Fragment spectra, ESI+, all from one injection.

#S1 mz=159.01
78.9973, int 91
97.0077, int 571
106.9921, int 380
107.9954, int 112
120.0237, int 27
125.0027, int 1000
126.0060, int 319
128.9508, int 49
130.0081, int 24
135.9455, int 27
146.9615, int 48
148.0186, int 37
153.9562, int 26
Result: Likely calcium adduct ion: CaC6H5N3+. Eluted at 478 s.

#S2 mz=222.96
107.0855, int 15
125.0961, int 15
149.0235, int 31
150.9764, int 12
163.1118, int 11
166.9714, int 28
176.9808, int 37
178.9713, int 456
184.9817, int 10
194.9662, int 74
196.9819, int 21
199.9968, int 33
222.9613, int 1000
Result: Reads as inorganic or metal-containing ion. Eluted at 479 s.

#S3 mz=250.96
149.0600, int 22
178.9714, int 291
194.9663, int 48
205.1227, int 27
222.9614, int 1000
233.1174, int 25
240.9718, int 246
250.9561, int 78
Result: Reads as inorganic or metal-containing ion. Eluted at 480 s.

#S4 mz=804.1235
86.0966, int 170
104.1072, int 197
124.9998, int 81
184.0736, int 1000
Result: Small ions: 104.1072 C5H14NO+, 86.0966 C5H12N+. Possible markers: 104.1072 (choline). Eluted at 482 s.

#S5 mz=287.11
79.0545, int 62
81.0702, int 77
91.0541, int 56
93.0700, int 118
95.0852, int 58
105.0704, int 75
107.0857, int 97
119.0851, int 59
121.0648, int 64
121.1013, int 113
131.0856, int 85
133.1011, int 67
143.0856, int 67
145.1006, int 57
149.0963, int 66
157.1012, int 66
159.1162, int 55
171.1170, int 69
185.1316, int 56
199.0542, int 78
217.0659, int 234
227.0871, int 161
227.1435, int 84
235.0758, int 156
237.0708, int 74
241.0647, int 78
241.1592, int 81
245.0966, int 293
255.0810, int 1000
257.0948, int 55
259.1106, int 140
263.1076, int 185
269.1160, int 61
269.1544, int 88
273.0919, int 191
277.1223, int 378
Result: Small ions: 171.1170 C13H15+, 157.1012 C12H13+, 149.0963 C10H13O+, 143.0856 C11H11+, 133.1011 C10H13+, 131.0856 C10H11+, 121.1013 C9H13+, 121.0648 C8H9O+, 119.0851 C9H11+, 107.0857 C8H11+, 105.0704 C8H9+, 95.0852 C7H11+, 93.0700 C7H9+, 91.0541 C7H7+, 81.0702 C6H9+, 79.0545 C6H7+. Eluted at 482 s.

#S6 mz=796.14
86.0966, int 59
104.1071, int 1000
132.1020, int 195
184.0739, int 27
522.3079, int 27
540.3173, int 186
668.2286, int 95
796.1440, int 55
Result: Small ions: 132.1020 C6H14NO2+, 104.1071 C5H14NO+, 86.0966 C5H12N+. Possible markers: 104.1071 (choline). Eluted at 483 s.

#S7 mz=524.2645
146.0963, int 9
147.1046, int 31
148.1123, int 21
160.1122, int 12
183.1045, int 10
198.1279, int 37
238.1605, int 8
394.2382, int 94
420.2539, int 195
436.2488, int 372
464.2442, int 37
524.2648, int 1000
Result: Small ions: 148.1123 C10H14N+. Eluted at 484 s.

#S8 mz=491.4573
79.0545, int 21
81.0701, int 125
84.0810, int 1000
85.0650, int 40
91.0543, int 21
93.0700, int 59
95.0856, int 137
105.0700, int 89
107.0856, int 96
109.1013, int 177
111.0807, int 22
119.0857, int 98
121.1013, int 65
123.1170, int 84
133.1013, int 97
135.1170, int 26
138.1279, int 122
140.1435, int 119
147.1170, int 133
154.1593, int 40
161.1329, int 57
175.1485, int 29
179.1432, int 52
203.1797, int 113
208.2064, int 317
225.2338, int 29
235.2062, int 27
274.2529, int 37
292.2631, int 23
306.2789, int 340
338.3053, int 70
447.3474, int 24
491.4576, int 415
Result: Small ions: 161.1329 C12H17+, 147.1170 C11H15+, 140.1435 C9H18N+, 138.1279 C9H16N+, 133.1013 C10H13+, 123.1170 C9H15+, 121.1013 C9H13+, 119.0857 C9H11+, 109.1013 C8H13+, 107.0856 C8H11+, 105.0700 C8H9+, 95.0856 C7H11+, 93.0700 C7H9+, 84.0810 C5H10N+, 81.0701 C6H9+. Possible markers: 84.0810 (lysine or pipecolate immonium). Eluted at 485 s.

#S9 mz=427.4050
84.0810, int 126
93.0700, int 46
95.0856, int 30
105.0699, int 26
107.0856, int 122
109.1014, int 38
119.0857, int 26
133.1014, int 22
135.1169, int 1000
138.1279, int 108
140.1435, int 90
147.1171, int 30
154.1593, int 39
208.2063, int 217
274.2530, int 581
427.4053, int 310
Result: Small ions: 140.1435 C9H18N+, 138.1279 C9H16N+, 135.1169 C10H15+, 107.0856 C8H11+, 84.0810 C5H10N+. Eluted at 487 s.

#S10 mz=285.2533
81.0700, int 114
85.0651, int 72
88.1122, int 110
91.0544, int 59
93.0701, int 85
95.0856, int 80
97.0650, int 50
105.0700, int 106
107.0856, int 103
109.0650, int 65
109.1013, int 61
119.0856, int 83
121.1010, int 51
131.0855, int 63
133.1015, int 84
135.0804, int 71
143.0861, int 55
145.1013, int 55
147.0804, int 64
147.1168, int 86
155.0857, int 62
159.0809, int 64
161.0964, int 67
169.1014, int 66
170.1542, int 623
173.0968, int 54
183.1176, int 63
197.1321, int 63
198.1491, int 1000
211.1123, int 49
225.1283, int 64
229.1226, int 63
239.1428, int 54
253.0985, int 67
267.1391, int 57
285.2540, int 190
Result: Small ions: 170.1542 C10H20NO+, 121.1010 C9H13+, 109.1013 C8H13+, 97.0650 C6H9O+, 95.0856 C7H11+, 88.1122 C5H14N+, 85.0651 C5H9O+, 81.0700 C6H9+. Eluted at 488 s.

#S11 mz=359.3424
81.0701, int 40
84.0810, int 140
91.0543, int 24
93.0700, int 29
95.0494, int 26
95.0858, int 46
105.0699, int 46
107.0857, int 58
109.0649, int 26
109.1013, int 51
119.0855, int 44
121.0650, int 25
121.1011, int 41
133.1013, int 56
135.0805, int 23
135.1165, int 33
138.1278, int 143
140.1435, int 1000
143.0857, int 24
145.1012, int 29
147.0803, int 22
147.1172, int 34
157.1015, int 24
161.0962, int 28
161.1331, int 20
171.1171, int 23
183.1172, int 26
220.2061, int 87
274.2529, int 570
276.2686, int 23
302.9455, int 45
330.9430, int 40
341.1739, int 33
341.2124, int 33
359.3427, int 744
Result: Small ions: 140.1435 C9H18N+, 138.1278 C9H16N+, 133.1013 C10H13+, 109.1013 C8H13+, 107.0857 C8H11+, 84.0810 C5H10N+. Eluted at 490 s.

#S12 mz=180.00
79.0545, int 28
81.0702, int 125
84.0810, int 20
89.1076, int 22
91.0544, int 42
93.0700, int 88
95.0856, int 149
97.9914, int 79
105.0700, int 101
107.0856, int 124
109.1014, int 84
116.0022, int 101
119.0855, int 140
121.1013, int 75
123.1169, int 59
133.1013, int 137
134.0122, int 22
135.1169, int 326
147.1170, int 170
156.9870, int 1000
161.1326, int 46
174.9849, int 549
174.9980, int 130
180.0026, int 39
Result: Not annotated. Eluted at 491 s.

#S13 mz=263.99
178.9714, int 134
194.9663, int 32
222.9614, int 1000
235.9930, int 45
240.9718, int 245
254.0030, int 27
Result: Reads as inorganic or metal-containing ion. Eluted at 492 s.

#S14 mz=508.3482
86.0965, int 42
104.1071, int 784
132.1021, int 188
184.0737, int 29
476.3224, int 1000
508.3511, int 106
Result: Small ions: 132.1021 C6H14NO2+, 104.1071 C5H14NO+. Possible markers: 104.1071 (choline). Eluted at 493 s.

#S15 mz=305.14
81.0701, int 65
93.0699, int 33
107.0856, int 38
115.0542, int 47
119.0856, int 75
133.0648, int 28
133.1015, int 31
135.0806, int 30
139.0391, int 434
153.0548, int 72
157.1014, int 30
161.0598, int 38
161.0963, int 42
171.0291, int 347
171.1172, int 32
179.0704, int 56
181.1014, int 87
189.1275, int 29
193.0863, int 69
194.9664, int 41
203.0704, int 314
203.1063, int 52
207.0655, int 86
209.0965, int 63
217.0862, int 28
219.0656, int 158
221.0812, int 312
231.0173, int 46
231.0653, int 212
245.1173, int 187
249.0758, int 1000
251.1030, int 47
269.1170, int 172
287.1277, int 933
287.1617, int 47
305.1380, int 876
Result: Small ions: 171.0291 C7H7O5+, 153.0548 C8H9O3+, 139.0391 C7H7O3+, 119.0856 C9H11+, 81.0701 C6H9+. Eluted at 494 s.

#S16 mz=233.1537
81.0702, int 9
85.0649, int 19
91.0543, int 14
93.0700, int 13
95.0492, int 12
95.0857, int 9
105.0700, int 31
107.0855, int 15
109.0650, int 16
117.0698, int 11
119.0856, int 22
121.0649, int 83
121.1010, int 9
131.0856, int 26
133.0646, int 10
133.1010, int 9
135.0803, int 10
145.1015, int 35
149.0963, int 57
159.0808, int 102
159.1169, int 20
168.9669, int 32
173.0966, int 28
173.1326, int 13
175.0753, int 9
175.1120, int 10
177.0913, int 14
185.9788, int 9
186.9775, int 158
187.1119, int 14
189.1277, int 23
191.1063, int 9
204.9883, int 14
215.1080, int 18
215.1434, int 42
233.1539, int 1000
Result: Small ions: 173.1326 C13H17+, 159.1169 C12H15+, 149.0963 C10H13O+, 145.1015 C11H13+, 133.1010 C10H13+, 131.0856 C10H11+, 121.1010 C9H13+, 121.0649 C8H9O+, 119.0856 C9H11+, 117.0698 C9H9+, 109.0650 C7H9O+, 107.0855 C8H11+, 105.0700 C8H9+, 95.0857 C7H11+, 95.0492 C6H7O+, 93.0700 C7H9+, 91.0543 C7H7+, 85.0649 C5H9O+, 81.0702 C6H9+. Eluted at 495 s.

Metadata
Study organism: Pseudonitzschia
MS platform: Q-Exactive
Study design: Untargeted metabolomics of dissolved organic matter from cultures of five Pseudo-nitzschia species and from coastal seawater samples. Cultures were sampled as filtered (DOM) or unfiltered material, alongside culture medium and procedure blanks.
Sample: setting: coastal seawater site; extract: unfiltered; material: coastal seawater dissolved organic matter
Dataset: Pseudonitzschia Metabolomes
